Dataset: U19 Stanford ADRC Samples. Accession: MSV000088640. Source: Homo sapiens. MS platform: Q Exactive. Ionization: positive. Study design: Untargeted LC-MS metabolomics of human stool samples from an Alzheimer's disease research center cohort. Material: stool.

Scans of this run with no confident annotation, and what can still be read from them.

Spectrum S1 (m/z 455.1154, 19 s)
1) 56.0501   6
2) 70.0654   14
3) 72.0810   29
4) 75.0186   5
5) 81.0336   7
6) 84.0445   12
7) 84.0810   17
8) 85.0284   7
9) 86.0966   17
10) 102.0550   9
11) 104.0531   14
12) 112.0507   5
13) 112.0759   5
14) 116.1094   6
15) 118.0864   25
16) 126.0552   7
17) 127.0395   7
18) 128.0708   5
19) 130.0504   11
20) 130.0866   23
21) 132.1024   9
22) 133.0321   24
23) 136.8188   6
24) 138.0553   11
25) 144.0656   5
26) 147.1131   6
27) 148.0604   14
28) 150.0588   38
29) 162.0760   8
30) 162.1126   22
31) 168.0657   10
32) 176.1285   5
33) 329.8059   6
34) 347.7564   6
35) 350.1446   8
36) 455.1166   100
Ranked ion formulas (unconfirmed): C16H27N2O9S2+ (100% of fragment height). Assuming C16H27N2O9S2+: main product ions: 350.1446 C14H24NO9+, 176.1285 C8H18NO3+, 168.0657 C8H10NO3+, 162.1126 C7H16NO3+, 162.0760 C6H12NO4+, 150.0588 C5H12NO2S+, 148.0604 C5H10NO4+, 147.1131 C6H15N2O2+, 144.0656 C6H10NO3+, 138.0553 C7H8NO2+, 133.0321 C5H9O2S+, 132.1024 C6H14NO2+, 130.0866 C6H12NO2+, 130.0504 C5H8NO3+, 128.0708 C6H10NO2+, 127.0395 C6H7O3+, 126.0552 C6H8NO2+, 118.0864 C5H12NO2+, 112.0759 C6H10NO+, 104.0531 C4H10NS+, 102.0550 C4H8NO2+, 86.0966 C5H12N+, 85.0284 C4H5O2+, 84.0810 C5H10N+, 84.0445 C4H6NO+, 81.0336 C5H5O+, 72.0810 C4H10N+, 70.0654 C4H8N+, 56.0501 C3H6N+.

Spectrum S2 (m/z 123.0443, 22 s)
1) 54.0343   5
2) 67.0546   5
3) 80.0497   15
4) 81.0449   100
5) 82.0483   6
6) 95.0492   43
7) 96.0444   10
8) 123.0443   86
Ion C7H7O2+, likely [M+H]+ of C7H6O2; structure open.

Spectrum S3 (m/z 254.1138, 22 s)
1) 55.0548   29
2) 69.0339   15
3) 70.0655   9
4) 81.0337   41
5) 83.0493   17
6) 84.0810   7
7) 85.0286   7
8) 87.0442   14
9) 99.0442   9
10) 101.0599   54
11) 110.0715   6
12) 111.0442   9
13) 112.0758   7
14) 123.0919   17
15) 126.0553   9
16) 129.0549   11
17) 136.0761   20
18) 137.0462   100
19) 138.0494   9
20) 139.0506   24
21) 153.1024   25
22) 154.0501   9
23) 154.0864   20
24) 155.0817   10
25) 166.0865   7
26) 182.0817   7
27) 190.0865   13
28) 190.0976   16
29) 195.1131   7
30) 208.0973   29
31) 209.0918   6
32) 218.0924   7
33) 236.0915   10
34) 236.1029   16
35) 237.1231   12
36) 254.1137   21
Ion formula probably C11H16N3O4+. (p = 0.84).
Fragment ions: 254.1137: C11H16N3O4+ precursor | 236.1029: C11H14N3O3+ (H2O lost) | 218.0924: C11H12N3O2+ (2 H2O lost) | 209.0918: C10H13N2O3+ (CH3NO lost) | 195.1131: C10H15N2O2+ (CHNO2 lost) | 190.0976: C10H12N3O+ (CH2O2 + H2O lost) | 182.0817: C9H12NO3+ (C2H4N2O lost) | 166.0865: C9H12NO2+ (C2H4N2O2 lost) | 155.0817: C7H11N2O2+ (C4H5NO2 lost) | 154.0864: C8H12NO2+ (C3H4N2O2 lost) | 154.0501: C7H8NO3+ (C4H8N2O lost) | 153.1024: C8H13N2O+ (C3H3NO3 lost) | 136.0761: C8H10NO+ (C3H6N2O3 lost) | 129.0549: C6H9O3+ (C5H7N3O lost) | 126.0553: C6H8NO2+ (C5H8N2O2 lost) | 123.0919: C7H11N2+ (C4H5NO4 lost) | 112.0758: C6H10NO+ (C5H6N2O3 lost) | 111.0442: C6H7O2+ (C5H9N3O2 lost) | 110.0715: C5H8N3+ (C6H8O4 lost) | 101.0599: C5H9O2+ (C6H7N3O2 lost) | 99.0442: C5H7O2+ (C6H9N3O2 lost) | 87.0442: C4H7O2+ (C7H9N3O2 lost) | 85.0286: C4H5O2+ (C7H11N3O2 lost) | 84.0810: C5H10N+ (C6H6N2O4 lost) | 83.0493: C5H7O+ (C6H9N3O3 lost) | 81.0337: C5H5O+ (C6H11N3O3 lost) | 70.0655: C4H8N+ (C7H8N2O4 lost) | 69.0339: C4H5O+ (C7H11N3O3 lost) | 55.0548: C4H7+ (C7H9N3O4 lost)

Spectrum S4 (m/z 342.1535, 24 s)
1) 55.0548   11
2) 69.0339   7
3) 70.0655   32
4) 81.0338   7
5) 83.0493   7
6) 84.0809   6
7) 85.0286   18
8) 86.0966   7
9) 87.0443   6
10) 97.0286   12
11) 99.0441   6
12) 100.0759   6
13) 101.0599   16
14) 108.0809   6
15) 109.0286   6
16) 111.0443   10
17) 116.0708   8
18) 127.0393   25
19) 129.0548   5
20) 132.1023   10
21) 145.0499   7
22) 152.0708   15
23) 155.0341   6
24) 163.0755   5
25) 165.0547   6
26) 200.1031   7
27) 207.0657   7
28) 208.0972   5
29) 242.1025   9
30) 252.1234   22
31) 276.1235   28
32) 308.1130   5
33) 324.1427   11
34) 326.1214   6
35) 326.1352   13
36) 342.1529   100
Precursor loses H2O to 324.1427. Low-mass fragments fit 155.0341 C7H7O4+, 152.0708 C8H10NO2+, 145.0499 C6H9O4+, 132.1023 C6H14NO2+, 129.0548 C6H9O3+, 127.0393 C6H7O3+, 116.0708 C5H10NO2+, 111.0443 C6H7O2+, 109.0286 C6H5O2+, 108.0809 C7H10N+, 101.0599 C5H9O2+, 100.0759 C5H10NO+, 99.0441 C5H7O2+, 97.0286 C5H5O2+, 87.0443 C4H7O2+, 86.0966 C5H12N+, 85.0286 C4H5O2+, 84.0809 C5H10N+, 83.0493 C5H7O+, 81.0338 C5H5O+, 70.0655 C4H8N+, 69.0339 C4H5O+, 55.0548 C4H7+.

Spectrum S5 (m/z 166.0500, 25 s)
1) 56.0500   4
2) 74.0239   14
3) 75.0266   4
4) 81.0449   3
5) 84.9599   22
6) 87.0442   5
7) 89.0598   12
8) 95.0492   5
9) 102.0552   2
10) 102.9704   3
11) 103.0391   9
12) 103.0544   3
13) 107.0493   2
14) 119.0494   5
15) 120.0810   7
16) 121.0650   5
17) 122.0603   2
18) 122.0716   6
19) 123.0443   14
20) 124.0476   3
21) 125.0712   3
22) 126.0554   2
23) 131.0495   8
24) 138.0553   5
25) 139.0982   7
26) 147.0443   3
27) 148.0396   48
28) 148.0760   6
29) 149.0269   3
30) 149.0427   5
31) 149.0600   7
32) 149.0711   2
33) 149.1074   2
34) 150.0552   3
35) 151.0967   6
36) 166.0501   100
Ion C8H8NO3+, likely [M+H]+ of C8H7NO3; structure open.

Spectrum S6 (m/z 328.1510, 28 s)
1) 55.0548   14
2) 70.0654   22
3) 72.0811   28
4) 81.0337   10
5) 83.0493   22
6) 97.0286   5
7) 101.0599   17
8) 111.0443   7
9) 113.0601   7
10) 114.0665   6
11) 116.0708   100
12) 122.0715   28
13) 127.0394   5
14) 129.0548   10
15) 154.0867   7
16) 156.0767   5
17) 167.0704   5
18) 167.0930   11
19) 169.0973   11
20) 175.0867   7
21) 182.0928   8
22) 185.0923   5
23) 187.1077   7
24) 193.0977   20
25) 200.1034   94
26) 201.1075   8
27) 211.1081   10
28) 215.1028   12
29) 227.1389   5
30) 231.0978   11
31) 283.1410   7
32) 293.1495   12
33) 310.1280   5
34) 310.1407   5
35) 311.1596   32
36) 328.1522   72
Ion formula probably C14H22N3O6+. (p = 0.61).
Fragment ions: 328.1522: C14H22N3O6+ precursor | 310.1407: C14H20N3O5+ (H2O lost) | 231.0978: C9H15N2O5+ (C5H7NO lost) | 227.1389: C11H19N2O3+ (C3H3NO3 lost) | 215.1028: C9H15N2O4+ (C5H7NO2 lost) | 211.1081: C10H15N2O3+ (C4H7NO3 lost) | 200.1034: C8H14N3O3+ (C6H8O3 lost) | 193.0977: C10H13N2O2+ (C4H9NO4 lost) | 187.1077: C8H15N2O3+ (C6H7NO3 lost) | 185.0923: C8H13N2O3+ (C6H9NO3 lost) | 182.0928: C8H12N3O2+ (C6H10O4 lost) | 175.0867: C10H11N2O+ (C4H11NO5 lost) | 169.0973: C8H13N2O2+ (C6H9NO4 lost) | 167.0704: C9H11O3+ (C5H11N3O3 lost) | 156.0767: C6H10N3O2+ (C8H12O4 lost) | 154.0867: C8H12NO2+ (C6H10N2O4 lost) | 129.0548: C6H9O3+ (C8H13N3O3 lost) | 127.0394: C6H7O3+ | 122.0715: C6H8N3+ | 116.0708: C5H10NO2+ | 114.0665: C4H8N3O+ | 113.0601: C6H9O2+ | 111.0443: C6H7O2+ | 101.0599: C5H9O2+ | 97.0286: C5H5O2+ | 83.0493: C5H7O+ | 81.0337: C5H5O+ | 72.0811: C4H10N+ | 70.0654: C4H8N+ | 55.0548: C4H7+

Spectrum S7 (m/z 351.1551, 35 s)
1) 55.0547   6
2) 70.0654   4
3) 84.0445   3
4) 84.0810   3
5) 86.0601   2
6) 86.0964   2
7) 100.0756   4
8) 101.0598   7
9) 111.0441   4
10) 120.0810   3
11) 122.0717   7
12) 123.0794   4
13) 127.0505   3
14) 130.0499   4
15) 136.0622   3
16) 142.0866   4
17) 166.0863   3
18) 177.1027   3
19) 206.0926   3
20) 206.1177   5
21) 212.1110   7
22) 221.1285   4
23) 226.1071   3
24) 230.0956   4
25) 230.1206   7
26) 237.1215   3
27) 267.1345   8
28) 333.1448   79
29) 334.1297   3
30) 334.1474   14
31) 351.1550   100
Ion formula probably C17H23N2O6+. (p = 0.60).
Fragment ions: 351.1550: C17H23N2O6+ precursor | 334.1297: C17H20NO6+ (NH3 lost) | 333.1448: C17H21N2O5+ (H2O lost) | 267.1345: C13H19N2O4+ (C4H4O2 lost) | 221.1285: C12H17N2O2+ (C5H6O4 lost) | 206.1177: C12H16NO2+ (C5H7NO4 lost) | 166.0863: C9H12NO2+ (C8H11NO4 lost) | 142.0866: C7H12NO2+ | 130.0499: C5H8NO3+ | 120.0810: C8H10N+ | 111.0441: C6H7O2+ | 101.0598: C5H9O2+ | 100.0756: C5H10NO+ | 84.0810: C5H10N+ | 84.0445: C4H6NO+ | 70.0654: C4H8N+ | 55.0547: C4H7+

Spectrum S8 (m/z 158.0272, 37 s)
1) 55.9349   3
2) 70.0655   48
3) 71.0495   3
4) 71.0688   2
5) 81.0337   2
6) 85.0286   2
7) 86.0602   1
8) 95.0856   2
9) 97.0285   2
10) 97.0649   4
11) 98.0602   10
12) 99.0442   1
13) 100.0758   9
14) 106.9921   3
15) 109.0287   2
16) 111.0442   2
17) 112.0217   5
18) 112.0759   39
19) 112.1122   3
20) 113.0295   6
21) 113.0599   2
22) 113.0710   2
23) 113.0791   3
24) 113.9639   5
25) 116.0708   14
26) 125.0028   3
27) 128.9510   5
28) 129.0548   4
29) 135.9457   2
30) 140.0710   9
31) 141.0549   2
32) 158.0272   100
Ion formula probably C6H8NO2S+. This spectrum alone may not be enough to confirm it.
